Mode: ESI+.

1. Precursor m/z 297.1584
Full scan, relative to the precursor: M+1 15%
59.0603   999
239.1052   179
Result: Best ion formula, uncertain: C18H21N2O2+. This scan alone may not settle the call. (p = 0.72). RT = 9.7 min Collision energy 50.
Assigned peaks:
59.0603 = C2H7N2+

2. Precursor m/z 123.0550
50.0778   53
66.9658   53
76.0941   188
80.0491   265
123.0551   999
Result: C6H7N2O+; most likely C6H6N2O as [M+H]+. No structure assigned. RT = 9.7 min Collision energy 50.

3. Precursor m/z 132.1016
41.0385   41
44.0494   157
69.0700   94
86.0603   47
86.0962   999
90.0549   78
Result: Likely Leucine, CC(C)CC(N)C(=O)O or a close isomer (C6H13NO2, [M+H]+). (p = 0.82). RT = 9.7 min Collision energy 50.
Candidates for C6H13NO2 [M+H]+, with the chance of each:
Leucine, CC(C)CC(N)C(=O)O: 82%
none of these: 18%
Assigned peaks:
41.0385 = C3H5+
44.0494 = C2H6N+
69.0700 = C5H9+
86.0603 = C4H8NO+
86.0962 = C5H12N+
90.0549 = C3H8NO2+

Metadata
Source: Homo sapiens (uninfected)
Mass spectrometer: Thermo Orbitrap Exploris 240
Sample: health: uninfected; dose: 41 µM; time: 12 h; material: red blood cells; chromatography: HILIC; Atlantis Premier BEH Z-HILIC (100 x 2.1mm, 1.7um)
Dataset: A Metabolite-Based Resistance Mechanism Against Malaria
